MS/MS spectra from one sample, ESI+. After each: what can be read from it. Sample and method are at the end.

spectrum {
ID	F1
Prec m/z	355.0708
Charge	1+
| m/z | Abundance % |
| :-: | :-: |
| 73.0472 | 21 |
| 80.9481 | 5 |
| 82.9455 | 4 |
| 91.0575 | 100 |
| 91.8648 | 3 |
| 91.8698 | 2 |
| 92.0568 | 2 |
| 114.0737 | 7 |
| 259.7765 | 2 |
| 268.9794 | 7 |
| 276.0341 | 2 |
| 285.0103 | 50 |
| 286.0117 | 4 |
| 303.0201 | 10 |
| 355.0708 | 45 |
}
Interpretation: Likely siloxane background ion. Eluted at 448 s.

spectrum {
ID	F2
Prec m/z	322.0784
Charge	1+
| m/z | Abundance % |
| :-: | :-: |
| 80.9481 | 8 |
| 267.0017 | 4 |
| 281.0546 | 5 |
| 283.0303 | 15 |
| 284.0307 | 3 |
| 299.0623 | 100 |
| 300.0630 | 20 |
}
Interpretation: Likely siloxane background ion. Eluted at 448 s.

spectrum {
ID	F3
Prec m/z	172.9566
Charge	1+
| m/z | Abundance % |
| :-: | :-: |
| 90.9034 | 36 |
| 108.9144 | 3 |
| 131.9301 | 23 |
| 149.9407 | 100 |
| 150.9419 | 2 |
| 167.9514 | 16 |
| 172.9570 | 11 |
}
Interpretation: Likely inorganic or metal-containing ion. Eluted at 451 s.

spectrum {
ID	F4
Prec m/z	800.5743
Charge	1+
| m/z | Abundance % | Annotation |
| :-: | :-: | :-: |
| 55.9576 | 7 |  |
| 89.0599 | 29 | C4H9O2+ |
| 91.0582 | 8 |  |
| 91.8668 | 6 |  |
| 99.9281 | 7 |  |
| 133.0861 | 11 | C6H13O3+ |
| 281.2481 | 100 | C18H33O2+ |
| 453.7299 | 9 |  |
| 535.0962 | 8 |  |
}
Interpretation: C40H82NO14+; most likely C40H78O14 as [M+NH4]+. No structure assigned. A better scan would help confirm this. Eluted at 450 s.
Candidates for C40H78O14 [M+NH4]+, with the chance of each: CCCCCCC=CCCCCCCCC(=O)OCCOCCOCCOCCOCCOCCOCCOCCOCCOCCOCCOCCO (in silico) 0.10 | CCCCCCC(O)CC=CCCCCCCCC(=O)OCCOCCOCCOCCOCCOCCOCCOCCOCCOCCOCCO (in silico) 0.03 | not listed 0.87

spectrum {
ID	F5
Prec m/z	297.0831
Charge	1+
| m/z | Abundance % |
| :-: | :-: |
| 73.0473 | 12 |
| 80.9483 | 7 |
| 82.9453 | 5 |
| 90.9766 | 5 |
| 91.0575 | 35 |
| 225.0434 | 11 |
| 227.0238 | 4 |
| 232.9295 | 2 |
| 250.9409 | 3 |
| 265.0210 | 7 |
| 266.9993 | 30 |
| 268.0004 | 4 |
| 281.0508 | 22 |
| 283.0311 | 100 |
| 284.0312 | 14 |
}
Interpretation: Probably not a sample metabolite as such: iron adduct ion, FeC10H25O4S+. Eluted at 449 s.

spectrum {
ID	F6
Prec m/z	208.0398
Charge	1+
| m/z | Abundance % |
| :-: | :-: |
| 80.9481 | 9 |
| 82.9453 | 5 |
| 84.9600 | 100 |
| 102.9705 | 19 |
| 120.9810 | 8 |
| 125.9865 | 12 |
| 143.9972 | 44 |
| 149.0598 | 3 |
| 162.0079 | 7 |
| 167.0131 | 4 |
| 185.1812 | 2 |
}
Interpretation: Probably not a sample metabolite as such: calcium adduct ion, CaC7H10N3O2+. Eluted at 444 s.

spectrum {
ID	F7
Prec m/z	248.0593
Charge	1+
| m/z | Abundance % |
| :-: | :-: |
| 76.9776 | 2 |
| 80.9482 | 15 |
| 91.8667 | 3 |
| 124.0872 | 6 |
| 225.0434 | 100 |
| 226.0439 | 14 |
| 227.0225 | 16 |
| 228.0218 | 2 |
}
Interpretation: Likely siloxane background ion. Eluted at 449 s.

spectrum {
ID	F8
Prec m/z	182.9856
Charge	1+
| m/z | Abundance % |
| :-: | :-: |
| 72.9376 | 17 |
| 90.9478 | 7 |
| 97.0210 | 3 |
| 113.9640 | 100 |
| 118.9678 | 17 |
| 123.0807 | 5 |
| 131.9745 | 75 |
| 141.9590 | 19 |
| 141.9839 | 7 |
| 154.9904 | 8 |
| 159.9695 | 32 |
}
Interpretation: Likely inorganic or metal-containing ion. Eluted at 446 s.

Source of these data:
Acquired on: Q Exactive
Run details: treatment: iron added; run type: standard
Study: Cheese culture extracts 20190516
Accession: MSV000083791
